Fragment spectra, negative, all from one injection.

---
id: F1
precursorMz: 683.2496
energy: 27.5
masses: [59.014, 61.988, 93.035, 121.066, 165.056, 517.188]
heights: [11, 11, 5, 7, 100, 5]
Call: By mass alone: 121.066 C8H9O-, 93.035 C6H5O-, 59.014 C2H3O2-. No confident formula. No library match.

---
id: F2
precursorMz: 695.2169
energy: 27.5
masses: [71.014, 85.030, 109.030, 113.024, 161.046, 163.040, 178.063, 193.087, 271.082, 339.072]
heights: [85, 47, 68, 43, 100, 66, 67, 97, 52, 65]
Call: By mass alone: 113.024 C5H5O3-, 109.030 C6H5O2-, 85.030 C4H5O2-, 71.014 C3H3O2-. No confident formula. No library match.

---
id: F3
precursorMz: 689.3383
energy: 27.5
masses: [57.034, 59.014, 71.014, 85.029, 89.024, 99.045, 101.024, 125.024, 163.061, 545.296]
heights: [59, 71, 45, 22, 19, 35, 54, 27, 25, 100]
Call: By mass alone: 125.024 C6H5O3-, 101.024 C4H5O3-, 99.045 C5H7O2-, 89.024 C3H5O3-, 85.029 C4H5O2-, 71.014 C3H3O2-, 59.014 C2H3O2-, 57.034 C3H5O-. No confident formula. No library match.

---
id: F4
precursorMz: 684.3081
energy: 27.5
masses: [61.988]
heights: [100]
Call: Formula candidates: C29H50NO17- (score 0.83, explains 93%). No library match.

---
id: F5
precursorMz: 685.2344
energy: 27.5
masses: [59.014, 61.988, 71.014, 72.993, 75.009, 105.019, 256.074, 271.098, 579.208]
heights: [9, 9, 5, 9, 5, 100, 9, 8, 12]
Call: Main product ions: 271.098 C16H15O4-, 105.019 C3H5O4-, 72.993 C2HO3-, 59.014 C2H3O2-. Tentative composition C31H41O17-. Confidence 0.60.

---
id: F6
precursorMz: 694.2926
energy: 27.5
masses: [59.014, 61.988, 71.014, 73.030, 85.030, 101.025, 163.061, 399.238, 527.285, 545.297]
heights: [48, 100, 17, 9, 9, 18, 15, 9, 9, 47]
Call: By mass alone: 163.061 C6H11O5-, 101.025 C4H5O3-, 85.030 C4H5O2-, 73.030 C3H5O2-, 71.014 C3H3O2-, 59.014 C2H3O2-. Formula candidates: C34H50NO10P2- (score 0.19, explains 97%). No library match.

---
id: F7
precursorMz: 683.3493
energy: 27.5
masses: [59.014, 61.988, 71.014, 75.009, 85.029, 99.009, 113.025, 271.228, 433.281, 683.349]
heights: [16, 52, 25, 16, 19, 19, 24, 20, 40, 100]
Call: By mass alone: 113.025 C5H5O3-, 99.009 C4H3O3-, 85.029 C4H5O2-, 75.009 C2H3O3-, 71.014 C3H3O2-, 59.014 C2H3O2-. No confident formula. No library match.

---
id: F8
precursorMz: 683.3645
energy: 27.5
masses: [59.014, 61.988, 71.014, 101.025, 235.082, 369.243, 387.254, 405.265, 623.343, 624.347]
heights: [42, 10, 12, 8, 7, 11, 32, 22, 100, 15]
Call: Losses from the precursor: C2H4O2 to 623.343. By mass alone: 101.025 C4H5O3-, 71.014 C3H3O2-, 59.014 C2H3O2-. No confident formula. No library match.

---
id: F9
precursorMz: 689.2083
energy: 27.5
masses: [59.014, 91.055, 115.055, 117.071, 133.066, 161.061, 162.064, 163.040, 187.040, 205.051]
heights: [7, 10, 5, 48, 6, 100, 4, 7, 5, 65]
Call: Fragments: 205.051 C11H9O4-, 161.061 C10H9O2-. C33H37O16-; most likely C33H38O16 as [M-H]-. No structure assigned. Confidence 0.75.

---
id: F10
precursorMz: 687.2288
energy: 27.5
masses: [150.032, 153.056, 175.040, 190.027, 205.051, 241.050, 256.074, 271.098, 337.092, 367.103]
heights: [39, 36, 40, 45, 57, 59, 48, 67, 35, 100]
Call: By mass alone: 153.056 C8H9O3-. No confident formula. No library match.

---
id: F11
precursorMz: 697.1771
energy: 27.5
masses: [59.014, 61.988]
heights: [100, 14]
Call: Tentative composition C34H33O16-. Confidence 0.68.

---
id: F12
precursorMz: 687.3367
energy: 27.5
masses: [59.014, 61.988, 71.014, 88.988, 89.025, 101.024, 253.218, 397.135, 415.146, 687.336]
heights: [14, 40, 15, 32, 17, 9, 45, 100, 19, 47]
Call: By mass alone: 89.025 C3H5O3-, 71.014 C3H3O2-, 59.014 C2H3O2-. No confident formula. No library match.

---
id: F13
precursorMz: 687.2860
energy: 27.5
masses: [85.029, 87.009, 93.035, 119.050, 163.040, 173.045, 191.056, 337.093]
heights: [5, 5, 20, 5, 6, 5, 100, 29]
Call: Tentative composition C32H47O16-. Confidence 0.81.

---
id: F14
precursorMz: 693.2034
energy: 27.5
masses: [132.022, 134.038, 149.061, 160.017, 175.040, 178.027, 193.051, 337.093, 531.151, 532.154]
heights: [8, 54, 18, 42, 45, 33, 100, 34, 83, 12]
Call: Losses from the precursor: C6H10O5 to 531.151. [M-H]- of C32H38O17; probably helonioside A, COc1cc(C=CC(=O)OCC2OC(CO)(OC3OC(CO)C(O)C(O)C3O)C(OC(=O)C=Cc3ccc(O)c(OC)c3)C2O)ccc1O or a near isomer. Confidence 0.89.

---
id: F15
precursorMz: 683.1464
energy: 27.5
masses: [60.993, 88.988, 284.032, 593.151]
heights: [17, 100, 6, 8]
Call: Tentative composition C29H31O19-. Confidence 0.53.

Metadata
Species named by the depositors: Arundina graminifolia
MS platform: Q Exactive
Project: Reference metabolome of Arundina graminifolia, several tissues, redundant spectra removed
